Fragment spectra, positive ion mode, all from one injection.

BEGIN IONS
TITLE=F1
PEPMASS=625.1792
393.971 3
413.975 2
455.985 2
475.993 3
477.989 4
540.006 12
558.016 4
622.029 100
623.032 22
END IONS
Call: Composition C28H33O16+; not identified further. Some main peaks are unassigned, so the spectrum may be mixed. Retention time: 1.0 min.

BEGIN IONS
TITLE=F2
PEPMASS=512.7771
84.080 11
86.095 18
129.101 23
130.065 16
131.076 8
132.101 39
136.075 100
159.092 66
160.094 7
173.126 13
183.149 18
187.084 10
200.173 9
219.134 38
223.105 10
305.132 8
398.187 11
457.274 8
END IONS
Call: Small ions: 132.101 C6H14NO2+, 86.095 C5H12N+, 84.080 C5H10N+. Possible markers: 86.095 (leucine or isoleucine immonium). No confident formula. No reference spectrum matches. Retention time: 4.1 min.

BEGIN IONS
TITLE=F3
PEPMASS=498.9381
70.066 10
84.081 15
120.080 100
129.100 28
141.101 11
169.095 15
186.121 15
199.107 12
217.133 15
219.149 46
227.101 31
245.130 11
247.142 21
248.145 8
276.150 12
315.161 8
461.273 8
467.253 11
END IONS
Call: Small ions: 120.080 C8H10N+, 84.081 C5H10N+. Possible markers: 120.080 (phenylalanine immonium), 84.081 (lysine or pipecolate immonium). No confident formula. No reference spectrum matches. Retention time: 4.3 min.

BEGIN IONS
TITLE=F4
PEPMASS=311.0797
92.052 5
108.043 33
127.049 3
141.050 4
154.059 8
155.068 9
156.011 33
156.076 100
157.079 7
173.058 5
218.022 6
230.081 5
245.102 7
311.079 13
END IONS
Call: Likely Sulfadimethoxine, COc1cc(NS(=O)(=O)c2ccc(N)cc2)nc(OC)n1 (C12H14N4O4S, [M+H]+). Retention time: 4.3 min.
Annotated peaks: 92.052 C3H10NS+; 154.059 C6H8N3O2+ from *Nc1cc(OC)nc(OC)n1; 156.011 C6H6NO2S+ from *S(=O)(=O)c1ccc(N)cc1; 156.076 C6H10N3O2+ from *Nc1cc(OC)nc(OC)n1; 218.022 C6H8N3O4S+ from *S(=O)(=O)Nc1cc(OC)nc(OC)n1; 245.102 C12H13N4O2+ loss of H2O2S; 311.079 precursor
Chance of each structure for C12H14N4O4S [M+H]+: Sulfadimethoxine, COc1cc(NS(=O)(=O)c2ccc(N)cc2)nc(OC)n1: 0.79; sulphamoprine, COc1cc(OC)nc(NS(=O)(=O)c2ccc(N)cc2)n1: 0.09; Sulfadoxine, COc1ncnc(NS(=O)(=O)c2ccc(N)cc2)c1OC: 0.05; something else: 0.07

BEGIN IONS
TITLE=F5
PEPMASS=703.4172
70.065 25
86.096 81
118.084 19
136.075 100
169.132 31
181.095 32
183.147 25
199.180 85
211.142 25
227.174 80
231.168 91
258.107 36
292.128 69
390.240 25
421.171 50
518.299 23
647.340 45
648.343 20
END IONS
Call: Small ions: 169.132 C9H17N2O+, 136.075 C8H10NO+, 86.096 C5H12N+, 70.065 C4H8N+. Possible markers: 136.075 (tyrosine immonium), 86.096 (leucine or isoleucine immonium), 70.065 (proline immonium). No confident formula. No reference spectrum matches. Retention time: 5.1 min.

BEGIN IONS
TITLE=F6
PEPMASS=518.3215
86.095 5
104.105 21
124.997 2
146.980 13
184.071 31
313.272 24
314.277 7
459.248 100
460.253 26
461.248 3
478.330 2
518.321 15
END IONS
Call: Composition C24H50NNaO7P+; not identified further. Retention time: 7.0 min.

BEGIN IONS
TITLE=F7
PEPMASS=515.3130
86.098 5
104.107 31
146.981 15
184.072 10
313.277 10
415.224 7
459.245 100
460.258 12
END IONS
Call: Precursor loses C4H8 to 459.245. Small ions: 104.107 C5H14NO+. Possible markers: 104.107 (choline). No confident formula. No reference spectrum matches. Retention time: 7.1 min.

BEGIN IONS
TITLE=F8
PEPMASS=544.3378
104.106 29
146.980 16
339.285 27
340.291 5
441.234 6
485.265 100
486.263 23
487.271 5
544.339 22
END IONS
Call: Composition C26H52NNaO7P+; not identified further. Retention time: 7.2 min.

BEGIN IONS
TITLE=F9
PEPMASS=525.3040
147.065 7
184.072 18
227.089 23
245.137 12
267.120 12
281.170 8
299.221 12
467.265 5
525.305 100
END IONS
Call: Candidate ion formulas, none certain: C26H46NaO9+ (92% of fragment height). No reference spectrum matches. Retention time: 7.9 min.

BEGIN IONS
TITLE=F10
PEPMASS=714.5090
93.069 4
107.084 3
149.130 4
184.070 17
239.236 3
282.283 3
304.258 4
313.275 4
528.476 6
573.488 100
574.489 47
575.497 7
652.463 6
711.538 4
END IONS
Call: Composition C39H73NO8P+; not identified further. Retention time: 7.9 min.

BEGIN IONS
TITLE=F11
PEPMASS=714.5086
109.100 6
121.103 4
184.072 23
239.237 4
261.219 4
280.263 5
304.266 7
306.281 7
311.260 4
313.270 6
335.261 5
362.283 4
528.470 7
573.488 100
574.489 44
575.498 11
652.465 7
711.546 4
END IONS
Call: Composition C39H73NO8P+; not identified further. Retention time: 7.9 min.

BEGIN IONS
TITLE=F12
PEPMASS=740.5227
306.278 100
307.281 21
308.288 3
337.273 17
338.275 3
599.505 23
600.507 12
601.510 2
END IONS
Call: Ion C41H75NO8P+, likely [M+H]+ of C41H74NO8P; structure open. Likely class: Glycerophospholipids. Retention time: 8.4 min.
Annotated peaks: 306.278 C20H36NO+; 337.273 C21H37O3+; 600.507 C35H71NO4P+ loss of C6H4O4
Chance of each structure for C41H74NO8P [M+H]+: LNAPE 18:2/N-18:2, CCCCCC=CCC=CCCCCCCCC(=O)NCCOP(=O)(O)OCC(O)COC(=O)CCCCCCCC=CCC=CCCCCC: 0.30; something else: 0.70

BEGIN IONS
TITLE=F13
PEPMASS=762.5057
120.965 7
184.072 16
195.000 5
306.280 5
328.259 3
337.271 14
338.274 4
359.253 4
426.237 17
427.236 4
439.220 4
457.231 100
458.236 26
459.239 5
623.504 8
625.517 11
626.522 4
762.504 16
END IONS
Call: Ion C41H74NNaO8P+, likely [M+Na]+ of C41H74NO8P; structure open. Likely class: Glycerophospholipids. Retention time: 8.7 min.
Annotated peaks: 337.271 C21H37O3+; 426.237 C22H37NO5P+; 427.236 C24H37NaO3P+; 762.504 precursor
Chance of each structure for C41H74NO8P [M+Na]+: LNAPE 18:2/N-18:2, CCCCCC=CCC=CCCCCCCCC(=O)NCCOP(=O)(O)OCC(O)COC(=O)CCCCCCCC=CCC=CCCCCC: 0.30; something else: 0.70

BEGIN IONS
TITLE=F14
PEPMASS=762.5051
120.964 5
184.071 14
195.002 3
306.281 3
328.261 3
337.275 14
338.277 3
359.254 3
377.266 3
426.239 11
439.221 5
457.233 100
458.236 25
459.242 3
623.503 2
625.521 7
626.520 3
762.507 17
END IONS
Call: [M+Na]+ of C41H74NO8P; a weak lead is LNAPE 18:2/N-18:2, CCCCCC=CCC=CCCCCCCCC(=O)NCCOP(=O)(O)OCC(O)COC(=O)CCCCCCCC=CCC=CCCCCC or something close to it. Retention time: 8.8 min.
Annotated peaks: 337.275 C24H35N+•; 426.239 C22H37NO5P+; 457.233 C23H38O7P+; 762.507 precursor
Chance of each structure for C41H74NO8P [M+Na]+: LNAPE 18:2/N-18:2, CCCCCC=CCC=CCCCCCCCC(=O)NCCOP(=O)(O)OCC(O)COC(=O)CCCCCCCC=CCC=CCCCCC: 0.67; something else: 0.33

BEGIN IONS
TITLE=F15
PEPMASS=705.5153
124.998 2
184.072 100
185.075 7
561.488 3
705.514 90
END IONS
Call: Candidate ion formulas, none certain: C37H74N2O8P+ (100% of fragment height). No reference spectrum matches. Retention time: 8.8 min.

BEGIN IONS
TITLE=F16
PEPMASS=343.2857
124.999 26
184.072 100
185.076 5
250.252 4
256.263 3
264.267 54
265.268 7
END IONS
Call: Candidate ion formulas, none certain: C21H35N4+ (62% of fragment height). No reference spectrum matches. Retention time: 9.1 min.

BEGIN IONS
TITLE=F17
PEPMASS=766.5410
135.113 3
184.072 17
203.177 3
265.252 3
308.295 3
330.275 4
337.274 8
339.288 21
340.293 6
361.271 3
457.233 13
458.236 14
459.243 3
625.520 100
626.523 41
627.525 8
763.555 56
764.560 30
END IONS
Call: Composition C43H77NO8P+; not identified further. Retention time: 9.1 min.

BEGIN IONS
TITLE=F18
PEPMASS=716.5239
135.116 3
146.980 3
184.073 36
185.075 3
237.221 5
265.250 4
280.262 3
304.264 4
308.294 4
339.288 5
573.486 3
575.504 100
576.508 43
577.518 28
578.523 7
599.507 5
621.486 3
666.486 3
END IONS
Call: Composition C39H75NO8P+; not identified further. Likely class: Glycerophospholipids. Retention time: 9.3 min.
Annotated peaks: 339.288 C21H39O3+; 577.518 C37H69O4+ loss of C2H6NO4P

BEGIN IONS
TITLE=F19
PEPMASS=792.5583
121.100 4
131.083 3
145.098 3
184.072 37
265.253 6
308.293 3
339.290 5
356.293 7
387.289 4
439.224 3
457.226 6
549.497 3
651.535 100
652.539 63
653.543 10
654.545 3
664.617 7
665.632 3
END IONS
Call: Composition C45H79NO8P+; not identified further. Retention time: 9.3 min.

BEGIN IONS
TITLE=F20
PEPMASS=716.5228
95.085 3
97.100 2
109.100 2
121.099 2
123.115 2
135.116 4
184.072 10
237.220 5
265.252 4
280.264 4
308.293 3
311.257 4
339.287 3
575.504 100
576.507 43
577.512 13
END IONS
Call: Composition C39H75NO8P+; not identified further. Retention time: 9.4 min.

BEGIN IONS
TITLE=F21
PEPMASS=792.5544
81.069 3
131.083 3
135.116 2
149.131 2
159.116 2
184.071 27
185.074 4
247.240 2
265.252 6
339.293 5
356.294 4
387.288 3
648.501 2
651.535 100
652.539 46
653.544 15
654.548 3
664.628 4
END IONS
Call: Composition C45H79NO8P+; not identified further. Retention time: 9.4 min.

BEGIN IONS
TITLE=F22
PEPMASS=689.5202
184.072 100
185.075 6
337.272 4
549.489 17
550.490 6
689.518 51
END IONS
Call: Ion C37H74N2O7P+, likely [M+H]+ of C37H73N2O7P; structure open. Retention time: 9.5 min.
Annotated peaks: 337.272 C21H37O3+; 689.518 precursor

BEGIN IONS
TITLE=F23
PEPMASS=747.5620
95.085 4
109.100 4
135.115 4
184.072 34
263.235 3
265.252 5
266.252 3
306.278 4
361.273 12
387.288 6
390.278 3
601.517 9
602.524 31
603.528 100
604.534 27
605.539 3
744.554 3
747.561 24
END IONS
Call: Candidate ion formulas, none certain: C40H80N2O8P+ (91% of fragment height). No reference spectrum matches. Retention time: 9.8 min.

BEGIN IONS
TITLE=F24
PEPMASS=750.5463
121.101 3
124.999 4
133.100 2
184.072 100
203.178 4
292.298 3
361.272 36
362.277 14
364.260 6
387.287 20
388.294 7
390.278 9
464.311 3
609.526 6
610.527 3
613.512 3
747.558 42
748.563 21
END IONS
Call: Tentative composition C43H77NO7P+. Retention time: 9.8 min.
Annotated peaks: 361.272 C23H37O3+; 387.287 C25H39O3+; 388.294 C21H43NO3P+; 390.278 C27H36NO+

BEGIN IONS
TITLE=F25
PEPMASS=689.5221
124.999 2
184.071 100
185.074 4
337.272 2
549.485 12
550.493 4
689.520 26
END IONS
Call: Tentative composition C37H74N2O7P+. Retention time: 9.8 min.

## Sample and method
Source given for the study: food metagenome
Acquired on: maXis
Method: C18 reverse phase UHPLC, maXis Impact HD, ESI positive, LC-MS/MS
Extract: ethanol-water (19:1)
Material: ricotta cow
Project: GFOP - Food - Italy - Italy plate1
Tags: food, Italy
